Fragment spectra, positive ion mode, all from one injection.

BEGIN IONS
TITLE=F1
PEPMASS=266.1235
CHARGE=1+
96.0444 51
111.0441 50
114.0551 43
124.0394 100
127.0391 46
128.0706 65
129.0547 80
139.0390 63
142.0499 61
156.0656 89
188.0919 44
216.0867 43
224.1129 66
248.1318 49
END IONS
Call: C10H20NO7+; most likely C10H19NO7 as [M+H]+. No structure assigned. Confidence 0.82. Observed at 1.0 min.
Peak formulas, by exact mass: 224.1129 C8H18NO6+ loss of C2H2O; 216.0867 C9H14NO5+ loss of CH6O2; 188.0919 C8H14NO4+ loss of C2H6O3; 156.0656 C7H10NO3+; 142.0499 C6H8NO3+; 139.0390 C7H7O3+; 129.0547 C6H9O3+; 128.0706 C6H10NO2+; 127.0391 C6H7O3+; 124.0394 C6H6NO2+; 114.0551 C5H8NO2+; 111.0441 C6H7O2+; 96.0444 C5H6NO+

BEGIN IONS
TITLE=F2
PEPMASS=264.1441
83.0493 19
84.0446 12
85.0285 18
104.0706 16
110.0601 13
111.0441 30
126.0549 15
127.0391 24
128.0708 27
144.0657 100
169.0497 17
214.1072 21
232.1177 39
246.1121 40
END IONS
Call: C11H22NO6+; most likely C11H21NO6 as [M+H]+. No structure assigned. Confidence 0.86. Observed at 1.4 min.
Peak formulas, by exact mass: 232.1177 C10H18NO5+ loss of CH4O; 214.1072 C10H16NO4+ loss of CH6O2; 169.0497 C8H9O4+ loss of C3H13NO2; 144.0657 C6H10NO3+; 128.0708 C6H10NO2+; 127.0391 C6H7O3+; 126.0549 C6H8NO2+; 111.0441 C6H7O2+; 110.0601 C6H8NO+; 104.0706 C4H10NO2+; 85.0285 C4H5O2+; 84.0446 C4H6NO+; 83.0493 C5H7O+

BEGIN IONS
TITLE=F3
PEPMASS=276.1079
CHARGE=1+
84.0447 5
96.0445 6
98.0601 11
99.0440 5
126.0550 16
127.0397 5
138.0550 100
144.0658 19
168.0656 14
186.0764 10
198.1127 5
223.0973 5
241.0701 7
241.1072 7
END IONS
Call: [M+H-H2O]+ of C11H19NO8, probably N-Acetylmuramic Acid, CC(=O)NC1C(O)OC(CO)C(O)C1OC(C)C(=O)O. Confidence 0.73. Observed at 1.5 min.
Peak formulas, by exact mass: 241.0701 C11H13O6+ loss of H2O + NH3; 198.1127 C10H16NO3+ loss of CH2O4; 186.0764 C8H12NO4+ loss of C3H6O3; 168.0656 C8H10NO3+; 144.0658 C6H10NO3+; 138.0550 C7H8NO2+; 127.0397 C6H7O3+; 126.0550 C6H8NO2+; 99.0440 C5H7O2+; 98.0601 C5H8NO+; 96.0445 C5H6NO+; 84.0447 C4H6NO+
Ranked candidates: 73% N-Acetylmuramic Acid, CC(=O)NC1C(O)OC(CO)C(O)C1OC(C)C(=O)O as [M+H-H2O]+; 13% CC(O)=NC1C2OCC(O2)C(O)C1OC(C)C(=O)O as [M+H]+; 14% not listed

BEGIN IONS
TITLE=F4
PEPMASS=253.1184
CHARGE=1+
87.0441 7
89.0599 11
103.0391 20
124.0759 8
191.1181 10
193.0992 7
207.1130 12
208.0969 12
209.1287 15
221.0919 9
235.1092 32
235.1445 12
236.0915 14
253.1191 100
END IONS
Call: C12H17N2O4+; most likely C12H16N2O4 as [M+H]+. No structure assigned. Confidence 0.74. Observed at 2.3 min.
Peak formulas, by exact mass: 253.1191 precursor; 236.0915 C12H14NO4+ loss of NH3; 221.0919 C11H13N2O3+ loss of CH4O; 209.1287 C11H17N2O2+ loss of CO2; 208.0969 C11H14NO3+ loss of CH3NO; 207.1130 C11H15N2O2+ loss of CH2O2; 191.1181 C11H15N2O+ loss of CH2O3; 124.0759 C7H10NO+; 103.0391 C4H7O3+; 89.0599 C4H9O2+; 87.0441 C4H7O2+

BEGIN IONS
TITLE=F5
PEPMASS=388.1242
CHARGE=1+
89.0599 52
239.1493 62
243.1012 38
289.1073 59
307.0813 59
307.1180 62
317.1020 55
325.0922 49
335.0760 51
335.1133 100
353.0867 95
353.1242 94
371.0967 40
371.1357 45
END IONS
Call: C16H22NO10+; most likely C16H18O10 as [M+NH4]+. No structure assigned. Confidence 0.97. Observed at 2.3 min.
Peak formulas, by exact mass: 371.0967 C16H19O10+ loss of NH3; 353.0867 C16H17O9+ loss of H2O + NH3; 335.0760 C16H15O8+ loss of 2 H2O + NH3; 325.0922 C15H17O8+ loss of CH5NO2; 307.0813 C15H15O7+ loss of CH7NO3; 243.1012 C15H15O3+; 89.0599 C4H9O2+

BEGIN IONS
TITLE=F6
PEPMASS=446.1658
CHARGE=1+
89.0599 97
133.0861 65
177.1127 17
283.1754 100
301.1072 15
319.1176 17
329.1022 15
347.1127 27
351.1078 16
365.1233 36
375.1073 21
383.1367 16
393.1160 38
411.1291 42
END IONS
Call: C19H28NO11+; most likely C19H24O11 as [M+NH4]+. No structure assigned. Confidence 0.96. Observed at 3.2 min.
Peak formulas, by exact mass: 411.1291 C19H23O10+ loss of H2O + NH3; 375.1073 C19H19O8+ loss of H9NO3; 365.1233 C18H21O8+ loss of CH7NO3; 351.1078 C17H19O8+ loss of C2H9NO3; 347.1127 C18H19O7+ loss of CH9NO4; 329.1022 C18H17O6+; 319.1176 C17H19O6+; 301.1072 C17H17O5+; 177.1127 C8H17O4+; 89.0599 C4H9O2+

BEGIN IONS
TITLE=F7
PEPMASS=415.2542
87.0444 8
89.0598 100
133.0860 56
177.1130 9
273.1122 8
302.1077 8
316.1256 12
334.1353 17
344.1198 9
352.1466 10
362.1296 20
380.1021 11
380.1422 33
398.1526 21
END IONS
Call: [M+H]+ of C18H38O10; probably Nonaethylene glycol, OCCOCCOCCOCCOCCOCCOCCOCCOCCO or a near isomer. Confidence 0.79. Observed at 3.7 min.
Peak formulas, by exact mass: 177.1130 C8H17O4+; 89.0598 C4H9O2+; 87.0444 C4H7O2+
Ranked candidates for C18H38O10 [M+H]+: 36% Nonaethylene glycol, OCCOCCOCCOCCOCCOCCOCCOCCOCCO; 64% not listed

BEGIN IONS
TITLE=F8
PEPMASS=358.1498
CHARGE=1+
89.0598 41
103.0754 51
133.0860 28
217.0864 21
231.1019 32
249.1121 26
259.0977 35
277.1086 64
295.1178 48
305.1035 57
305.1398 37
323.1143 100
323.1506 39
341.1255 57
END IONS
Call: C16H24NO8+; most likely C16H20O8 as [M+NH4]+. No structure assigned. Confidence 0.99. Observed at 3.8 min.
Peak formulas, by exact mass: 295.1178 C15H19O6+ loss of CH5NO2; 259.0977 C15H15O4+ loss of CH9NO4; 249.1121 C14H17O4+; 231.1019 C14H15O3+; 217.0864 C13H13O3+; 103.0754 C5H11O2+; 89.0598 C4H9O2+

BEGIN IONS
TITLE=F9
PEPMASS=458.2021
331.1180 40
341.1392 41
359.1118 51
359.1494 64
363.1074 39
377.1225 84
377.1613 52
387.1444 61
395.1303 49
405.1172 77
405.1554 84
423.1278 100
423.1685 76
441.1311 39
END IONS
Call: C21H32NO10+; most likely C21H28O10 as [M+NH4]+. No structure assigned. Confidence 0.96. Observed at 4.1 min.
Peak formulas, by exact mass: 405.1554 C21H25O8+ loss of 2 H2O + NH3; 387.1444 C21H23O7+ loss of H9NO3; 377.1225 C19H21O8+ loss of C2H11NO2; 363.1074 C18H19O8+ loss of C3H13NO2; 359.1494 C20H23O6+ loss of CH9NO4; 341.1392 C20H21O5+; 331.1180 C18H19O6+

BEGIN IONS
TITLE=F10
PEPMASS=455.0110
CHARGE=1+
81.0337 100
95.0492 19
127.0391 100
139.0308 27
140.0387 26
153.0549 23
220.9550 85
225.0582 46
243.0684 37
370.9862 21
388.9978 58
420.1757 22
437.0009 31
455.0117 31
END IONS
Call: Mass differences fit H2O to 437.0009. Fragments with one fitting formula: 153.0549 C8H9O3+, 127.0391 C6H7O3+, 95.0492 C6H7O+, 81.0337 C5H5O+. Observed at 5.3 min.

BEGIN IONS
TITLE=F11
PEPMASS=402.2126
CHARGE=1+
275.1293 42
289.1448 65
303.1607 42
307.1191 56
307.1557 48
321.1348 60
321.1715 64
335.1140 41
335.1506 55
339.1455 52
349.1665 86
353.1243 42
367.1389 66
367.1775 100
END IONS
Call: C19H32NO8+; most likely C19H28O8 as [M+NH4]+. No structure assigned. Observed at 6.0 min.

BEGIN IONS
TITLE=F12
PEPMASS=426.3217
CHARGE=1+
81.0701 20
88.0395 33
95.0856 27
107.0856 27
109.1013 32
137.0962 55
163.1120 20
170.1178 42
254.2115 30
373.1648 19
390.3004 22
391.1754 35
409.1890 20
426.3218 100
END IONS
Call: The ion is C24H44NO5+. A better scan would help confirm this. Confidence 0.97. Observed at 6.7 min.
Peak formulas, by exact mass: 426.3218 precursor; 390.3004 C24H40NO3+ loss of 2 H2O; 254.2115 C15H28NO2+; 170.1178 C9H16NO2+; 163.1120 C11H15O+; 137.0962 C9H13O+; 109.1013 C8H13+; 107.0856 C8H11+; 95.0856 C7H11+; 88.0395 C3H6NO2+; 81.0701 C6H9+

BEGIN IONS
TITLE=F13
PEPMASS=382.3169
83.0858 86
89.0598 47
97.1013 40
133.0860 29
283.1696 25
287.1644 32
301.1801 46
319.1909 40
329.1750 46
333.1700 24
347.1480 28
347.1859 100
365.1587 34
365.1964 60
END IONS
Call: Best ion formula, uncertain: C19H44NO6+. Another ion of the same compound would help confirm this. Much of the strong signal is not assigned to this ion. Observed at 7.8 min.

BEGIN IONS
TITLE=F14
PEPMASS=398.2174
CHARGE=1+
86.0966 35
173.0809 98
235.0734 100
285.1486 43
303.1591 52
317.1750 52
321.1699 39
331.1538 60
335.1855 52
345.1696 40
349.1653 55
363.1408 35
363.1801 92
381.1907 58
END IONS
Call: The ion is C20H32NO7+. Confidence 1.00. Observed at 7.9 min.
Peak formulas, by exact mass: 381.1907 C20H29O7+ loss of NH3; 363.1801 C20H27O6+ loss of H2O + NH3; 349.1653 C19H25O6+ loss of CH7NO; 345.1696 C20H25O5+ loss of 2 H2O + NH3; 335.1855 C19H27O5+ loss of CH5NO2; 331.1538 C19H23O5+ loss of CH9NO2; 321.1699 C18H25O5+ loss of C2H7NO2; 317.1750 C19H25O4+ loss of CH7NO3; 303.1591 C18H23O4+ loss of C2H9NO3; 285.1486 C18H21O3+; 173.0809 C8H13O4+

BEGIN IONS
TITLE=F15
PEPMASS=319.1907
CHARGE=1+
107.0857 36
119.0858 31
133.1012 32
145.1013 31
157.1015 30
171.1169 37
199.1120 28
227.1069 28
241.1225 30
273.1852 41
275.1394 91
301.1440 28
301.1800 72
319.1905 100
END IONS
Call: The ion is C19H27O4+. Confidence 1.00. Observed at 8.6 min.
Peak formulas, by exact mass: 319.1905 precursor; 301.1800 C19H25O3+ loss of H2O; 273.1852 C18H25O2+ loss of CH2O2; 241.1225 C16H17O2+ loss of C3H10O2; 199.1120 C14H15O+; 171.1169 C13H15+; 157.1015 C12H13+; 119.0858 C9H11+; 107.0857 C8H11+

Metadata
Source given for the study: Ocean Environmental Samples
Instrument: Q Exactive
Run details: method: Q Exactive
Data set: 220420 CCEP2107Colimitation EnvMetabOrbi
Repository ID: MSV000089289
